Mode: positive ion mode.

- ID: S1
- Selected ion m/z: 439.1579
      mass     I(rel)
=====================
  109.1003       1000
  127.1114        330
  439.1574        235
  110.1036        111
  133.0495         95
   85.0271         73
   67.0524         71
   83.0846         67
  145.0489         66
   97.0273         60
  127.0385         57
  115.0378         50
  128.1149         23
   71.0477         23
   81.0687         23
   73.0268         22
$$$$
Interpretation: C19H28NaO10+; most likely C19H28O10 as [M+Na]+. No structure assigned. This ion alone may not settle the call. tR 2.9 min.
Annotated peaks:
439.1574 C19H28NaO10+ precursor
145.0489 C6H9O4+
133.0495 C5H9O4+
127.1114 C8H15O+
127.0385 C6H7O3+
109.1003 C8H13+
97.0273 C5H5O2+
83.0846 C6H11+

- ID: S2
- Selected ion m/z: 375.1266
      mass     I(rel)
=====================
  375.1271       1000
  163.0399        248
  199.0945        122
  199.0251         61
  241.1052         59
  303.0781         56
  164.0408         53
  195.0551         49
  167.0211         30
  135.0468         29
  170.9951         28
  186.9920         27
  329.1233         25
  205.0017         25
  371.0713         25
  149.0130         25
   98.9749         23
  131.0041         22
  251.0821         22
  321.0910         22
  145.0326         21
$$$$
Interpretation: Composition C14H24NaO10+; not identified further. A better scan would help confirm this. tR 2.6 min.

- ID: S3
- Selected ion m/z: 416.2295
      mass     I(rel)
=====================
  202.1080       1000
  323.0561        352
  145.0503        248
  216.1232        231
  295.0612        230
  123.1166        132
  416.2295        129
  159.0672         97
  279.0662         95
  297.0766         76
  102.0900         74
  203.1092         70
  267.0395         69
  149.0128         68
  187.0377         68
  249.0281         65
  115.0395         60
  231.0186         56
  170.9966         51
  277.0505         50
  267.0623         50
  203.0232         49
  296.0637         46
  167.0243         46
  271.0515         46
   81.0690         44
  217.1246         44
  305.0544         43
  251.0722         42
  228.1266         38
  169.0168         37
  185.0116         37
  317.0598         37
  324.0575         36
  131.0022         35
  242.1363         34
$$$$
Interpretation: C20H34NO8+; most likely C20H33NO8 as [M+H]+. No structure assigned. A better scan would help confirm this. tR 2.9 min.
Annotated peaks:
416.2295 C20H34NO8+ precursor
216.1232 C10H18NO4+
202.1080 C9H16NO4+
187.0377 C11H7O3+
145.0503 C6H9O4+
123.1166 C9H15+
115.0395 C5H7O3+
81.0690 C6H9+

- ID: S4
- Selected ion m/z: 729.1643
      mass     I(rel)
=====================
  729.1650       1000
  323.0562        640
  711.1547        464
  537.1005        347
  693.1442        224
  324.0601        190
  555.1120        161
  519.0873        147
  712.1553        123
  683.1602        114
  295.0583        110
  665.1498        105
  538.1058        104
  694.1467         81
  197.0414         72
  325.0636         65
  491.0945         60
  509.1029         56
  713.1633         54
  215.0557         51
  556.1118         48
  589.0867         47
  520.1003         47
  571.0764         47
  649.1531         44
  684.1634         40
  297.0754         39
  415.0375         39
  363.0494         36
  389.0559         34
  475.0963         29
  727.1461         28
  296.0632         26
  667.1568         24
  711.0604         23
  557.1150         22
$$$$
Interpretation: Best ion formula, uncertain: C32H34NaO18+. tR 2.9 min.
Structure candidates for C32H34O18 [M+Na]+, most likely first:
O=C(OC1CC(O)(C(=O)O)CC(O)C1O)C1=Cc2cc(O)c(O)cc2C(c2ccc(O)c(O)c2)C1C(=O)OC1CC(O)(C(=O)O)CC(O)C1O 0.14
O=C(C=Cc1cc(O)c2c(c1)C(C(=O)OC1CC(O)(C(=O)O)CC(O)C1O)C(c1ccc(O)c(O)c1)O2)OC1CC(O)(C(=O)O)CC(O)C1O 0.07
O=C(C=Cc1cc(O)c2c(c1)C(c1ccc(O)c(O)c1)C(C(=O)OC1CC(O)(C(=O)O)CC(O)C1O)O2)OC1CC(O)(C(=O)O)CC(O)C1O 0.05
O=C(C=Cc1cc(O)c(O)c(-c2cc(C=CC(=O)OC3CC(O)(C(=O)O)CC(O)C3O)cc(O)c2O)c1)OC1CC(O)(C(=O)O)CC(O)C1O 0.04
O=C(C=Cc1ccc(O)c2c1C(C(=O)OC1CC(O)(C(=O)O)CC(O)C1O)C(c1ccc(O)c(O)c1)O2)OC1CC(O)(C(=O)O)CC(O)C1O 0.03
not listed 0.67
Annotated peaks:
729.1650 C32H34NaO18+ precursor
711.1547 C32H32NaO17+ (loss of H2O)
683.1602 C31H32NaO16+ (loss of CH2O2)
665.1498 C31H30NaO15+ (loss of CH2O2 + H2O)
649.1531 C31H30NaO14+ (loss of CH4O4)
519.0873 C25H20NaO11+
509.1029 C24H22NaO11+
415.0375 C12H15O16+
363.0494 C20H11O7+
297.0754 C17H13O5+
215.0557 C9H11O6+
197.0414 C7H10NaO5+

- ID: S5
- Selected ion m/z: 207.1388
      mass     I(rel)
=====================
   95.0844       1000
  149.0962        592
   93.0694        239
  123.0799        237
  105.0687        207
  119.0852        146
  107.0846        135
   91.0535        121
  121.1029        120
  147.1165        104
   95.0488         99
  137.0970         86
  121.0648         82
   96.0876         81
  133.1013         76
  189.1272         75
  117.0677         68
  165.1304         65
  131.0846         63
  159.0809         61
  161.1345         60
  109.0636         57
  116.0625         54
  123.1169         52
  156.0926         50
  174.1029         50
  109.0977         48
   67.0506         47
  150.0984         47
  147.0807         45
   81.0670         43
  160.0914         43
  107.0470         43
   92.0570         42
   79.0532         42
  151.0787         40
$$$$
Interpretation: Composition C13H19O2+; not identified further. tR 2.8 min.
Annotated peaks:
189.1272 C13H17O+ (loss of H2O)
159.0809 C11H11O+ (loss of C2H8O)
149.0962 C10H13O+ (loss of C3H6O)
147.1165 C11H15+ (loss of C2H4O2)
147.0807 C10H11O+ (loss of C3H8O)
133.1013 C10H13+ (loss of C3H6O2)
131.0846 C10H11+ (loss of C3H8O2)
123.1169 C9H15+ (loss of C4H4O2)
123.0799 C8H11O+ (loss of C5H8O)
121.0648 C8H9O+ (loss of C5H10O)
119.0852 C9H11+ (loss of C4H8O2)
107.0846 C8H11+
95.0488 C6H7O+
93.0694 C7H9+
91.0535 C7H7+
79.0532 C6H7+

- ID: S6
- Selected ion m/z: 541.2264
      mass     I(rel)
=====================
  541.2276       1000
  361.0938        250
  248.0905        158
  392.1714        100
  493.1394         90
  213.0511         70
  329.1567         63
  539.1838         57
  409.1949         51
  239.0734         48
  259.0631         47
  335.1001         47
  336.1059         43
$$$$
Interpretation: Composition C24H38NaO12+; not identified further. A better scan would help confirm this. tR 2.9 min.

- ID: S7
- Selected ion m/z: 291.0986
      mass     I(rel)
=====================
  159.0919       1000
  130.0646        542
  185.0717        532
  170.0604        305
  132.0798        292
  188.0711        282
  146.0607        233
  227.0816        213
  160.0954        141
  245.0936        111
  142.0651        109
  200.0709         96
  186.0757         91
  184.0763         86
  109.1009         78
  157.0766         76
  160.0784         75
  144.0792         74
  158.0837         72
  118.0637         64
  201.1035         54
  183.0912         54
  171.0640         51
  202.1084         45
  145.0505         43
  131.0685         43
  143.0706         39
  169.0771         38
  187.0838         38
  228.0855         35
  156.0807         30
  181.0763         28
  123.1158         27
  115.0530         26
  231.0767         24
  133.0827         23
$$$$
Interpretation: Tentatively Malonyltryptophan, O=C(O)CC(=O)NC(Cc1c[nH]c2ccccc12)C(=O)O (C14H14N2O5, [M+H]+). Class: Carboxylic acids and derivatives. tR 3.1 min.
Structure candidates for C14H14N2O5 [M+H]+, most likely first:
Malonyltryptophan, O=C(O)CC(=O)NC(Cc1c[nH]c2ccccc12)C(=O)O 0.66
not listed 0.34
Annotated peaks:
227.0816 C13H11N2O2+ (loss of CH2O2 + H2O)
200.0709 C12H10NO2+ (loss of C2H5NO3)
188.0711 C11H10NO2+
185.0717 C11H9N2O+
184.0763 C12H10NO+
183.0912 C12H11N2+
170.0604 C11H8NO+
159.0919 C10H11N2+
157.0766 C10H9N2+
146.0607 C9H8NO+
142.0651 C10H8N+
132.0798 C9H10N+
130.0646 C9H8N+

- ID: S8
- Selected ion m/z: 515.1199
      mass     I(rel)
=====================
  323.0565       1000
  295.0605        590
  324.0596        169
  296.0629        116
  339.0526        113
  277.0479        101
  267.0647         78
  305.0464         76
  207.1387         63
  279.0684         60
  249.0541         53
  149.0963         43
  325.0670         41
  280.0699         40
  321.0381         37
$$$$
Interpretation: C25H23O12+; most likely C25H22O12 as [M+H]+. No structure assigned. tR 3.0 min.
Annotated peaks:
323.0565 C18H11O6+
295.0605 C17H11O5+
277.0479 C17H9O4+
267.0647 C16H11O4+
249.0541 C16H9O3+
149.0963 C10H13O+

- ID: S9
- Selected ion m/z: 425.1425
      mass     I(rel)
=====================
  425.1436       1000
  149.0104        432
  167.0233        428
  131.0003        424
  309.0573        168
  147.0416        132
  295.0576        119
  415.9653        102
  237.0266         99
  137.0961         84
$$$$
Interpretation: By mass alone: 137.0961 C9H13O+. Formula candidates: C14H26N4O9P+, score 0.10. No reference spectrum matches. tR 2.4 min.

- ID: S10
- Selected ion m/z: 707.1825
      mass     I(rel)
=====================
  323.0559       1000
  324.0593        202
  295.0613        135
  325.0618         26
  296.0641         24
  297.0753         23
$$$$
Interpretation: Best ion formula, uncertain: C32H35O18+. tR 2.9 min.
Annotated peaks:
323.0559 C18H11O6+
295.0613 C17H11O5+

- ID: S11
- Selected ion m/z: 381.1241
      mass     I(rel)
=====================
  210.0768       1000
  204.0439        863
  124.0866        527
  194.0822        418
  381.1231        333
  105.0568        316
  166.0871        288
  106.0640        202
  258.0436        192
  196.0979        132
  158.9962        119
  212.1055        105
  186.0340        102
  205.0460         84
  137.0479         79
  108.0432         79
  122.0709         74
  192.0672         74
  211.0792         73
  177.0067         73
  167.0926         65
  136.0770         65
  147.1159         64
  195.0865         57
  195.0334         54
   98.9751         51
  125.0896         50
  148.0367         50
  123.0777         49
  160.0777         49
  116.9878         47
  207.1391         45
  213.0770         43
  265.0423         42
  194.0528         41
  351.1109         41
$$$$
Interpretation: By mass alone: 147.1159 C11H15+, 124.0866 C6H10N3+, 122.0709 C6H8N3+. No confident formula. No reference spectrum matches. tR 2.7 min.

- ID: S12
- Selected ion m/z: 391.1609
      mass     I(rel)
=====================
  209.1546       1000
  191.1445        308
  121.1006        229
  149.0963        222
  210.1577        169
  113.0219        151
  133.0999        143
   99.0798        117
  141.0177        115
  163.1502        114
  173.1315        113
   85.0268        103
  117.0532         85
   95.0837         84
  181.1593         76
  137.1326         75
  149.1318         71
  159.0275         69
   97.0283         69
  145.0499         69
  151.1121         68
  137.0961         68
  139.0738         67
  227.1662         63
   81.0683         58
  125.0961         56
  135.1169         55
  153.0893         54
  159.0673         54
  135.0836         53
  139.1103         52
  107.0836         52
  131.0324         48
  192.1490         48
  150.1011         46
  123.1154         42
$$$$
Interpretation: By mass alone: 151.1121 C10H15O+, 149.1318 C11H17+, 149.0963 C10H13O+, 137.1326 C10H17+, 135.1169 C10H15+, 121.1006 C9H13+. No confident formula. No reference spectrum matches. tR 3.1 min.

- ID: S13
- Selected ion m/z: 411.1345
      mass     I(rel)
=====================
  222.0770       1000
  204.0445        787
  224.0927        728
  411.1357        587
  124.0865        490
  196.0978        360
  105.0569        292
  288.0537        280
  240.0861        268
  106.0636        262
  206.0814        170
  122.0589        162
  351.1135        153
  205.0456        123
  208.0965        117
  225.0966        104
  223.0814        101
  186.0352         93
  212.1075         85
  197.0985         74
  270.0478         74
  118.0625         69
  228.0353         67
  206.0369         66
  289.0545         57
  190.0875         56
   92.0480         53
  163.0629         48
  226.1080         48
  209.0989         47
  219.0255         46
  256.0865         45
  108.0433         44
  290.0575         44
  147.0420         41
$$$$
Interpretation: C17H23N4O6S+; most likely C17H22N4O6S as [M+H]+. No structure assigned. tR 2.5 min.
Structure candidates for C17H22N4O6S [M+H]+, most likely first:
Cc1cc(C)nc(NS(=O)(=O)c2ccc(NCC(=O)C(O)C(O)CO)cc2)n1 (in silico) 0.11
not listed 0.89
Annotated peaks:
411.1357 C17H23N4O6S+ precursor
288.0537 C11H14NO6S+
240.0861 C11H14NO5+
226.1080 C11H16NO4+
224.0927 C11H14NO4+
222.0770 C11H12NO4+
212.1075 C14H14NO+
208.0965 C11H14NO3+
206.0814 C11H12NO3+
206.0369 C9H8N3OS+
196.0978 C10H14NO3+
124.0865 C6H10N3+
122.0589 C5H6N4+•
105.0569 C7H7N+•

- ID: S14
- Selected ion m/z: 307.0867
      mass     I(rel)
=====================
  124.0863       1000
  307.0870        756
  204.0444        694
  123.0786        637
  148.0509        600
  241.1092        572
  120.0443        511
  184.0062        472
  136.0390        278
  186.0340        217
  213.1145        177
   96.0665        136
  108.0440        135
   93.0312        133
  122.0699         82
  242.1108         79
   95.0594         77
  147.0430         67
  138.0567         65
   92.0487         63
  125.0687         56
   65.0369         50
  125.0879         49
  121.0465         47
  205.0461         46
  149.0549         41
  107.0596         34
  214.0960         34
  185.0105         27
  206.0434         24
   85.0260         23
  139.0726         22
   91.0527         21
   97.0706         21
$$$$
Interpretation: Likely Cc1cc(C)nc(NS(=O)(=O)c2ccc(NC=O)cc2)n1 (C13H14N4O3S, [M+H]+). Class: Benzene and substituted derivatives. tR 2.6 min.
Structure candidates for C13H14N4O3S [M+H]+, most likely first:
Cc1cc(C)nc(NS(=O)(=O)c2ccc(NC=O)cc2)n1 0.72
not listed 0.28
Annotated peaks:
307.0870 C13H15N4O3S+ precursor
241.1092 C13H13N4O+ (loss of H2O2S)
213.1145 C12H13N4+ (loss of CH2O3S)
204.0444 C6H10N3O3S+
184.0062 C7H6NO3S+ (*S(=O)(=O)c1ccc(NC=O)cc1)
148.0509 C7H6N3O+
136.0390 C7H6NO2+
124.0863 C6H10N3+ (*Nc1nc(C)cc(C)n1)
123.0786 C6H9N3+•
120.0443 C7H6NO+ (*c1ccc(NC=O)cc1)
108.0440 C6H6NO+
95.0594 C5H7N2+
93.0312 C4H3N3+•
92.0487 C6H6N+

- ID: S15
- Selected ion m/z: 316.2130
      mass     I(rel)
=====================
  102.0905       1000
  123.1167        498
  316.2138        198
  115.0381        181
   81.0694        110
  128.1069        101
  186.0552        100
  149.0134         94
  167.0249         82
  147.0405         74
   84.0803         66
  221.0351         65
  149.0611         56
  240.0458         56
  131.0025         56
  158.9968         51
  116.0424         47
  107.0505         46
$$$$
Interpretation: C16H30NO5+; most likely C16H29NO5 as [M+H]+. No structure assigned. tR 2.3 min.
Structure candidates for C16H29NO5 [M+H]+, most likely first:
COC(=O)CCC(=O)OCCN1C(C)(C)CC(O)CC1(C)C 0.11
CC1(C)CC(OC(=O)CCCC(=O)O)CC(C)(C)N1CCO (in silico) 0.03
COC(=O)CCC(=O)OC1CC(C)(C)N(CCO)C(C)(C)C1 (in silico) 0.03
not listed 0.83
Annotated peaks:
316.2138 C16H30NO5+ precursor
128.1069 C7H14NO+
123.1167 C9H15+
115.0381 C5H7O3+
102.0905 C5H12NO+
84.0803 C5H10N+
81.0694 C6H9+

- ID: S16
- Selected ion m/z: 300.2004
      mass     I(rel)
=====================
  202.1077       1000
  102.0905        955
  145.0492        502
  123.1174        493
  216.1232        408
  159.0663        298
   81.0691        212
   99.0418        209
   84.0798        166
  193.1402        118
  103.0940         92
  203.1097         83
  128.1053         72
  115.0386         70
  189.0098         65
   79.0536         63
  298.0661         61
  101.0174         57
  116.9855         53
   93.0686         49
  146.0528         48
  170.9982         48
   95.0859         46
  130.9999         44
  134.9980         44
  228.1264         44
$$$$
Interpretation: Probably not a sample metabolite as such: magnesium adduct ion, MgC12H31NO4Na+. tR 3.0 min.

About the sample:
Source given for the study: food metagenome
Acquired on: maXis
Run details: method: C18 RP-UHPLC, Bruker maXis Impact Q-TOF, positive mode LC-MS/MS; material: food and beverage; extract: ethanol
Dataset: Global Foodomics dataset 3500
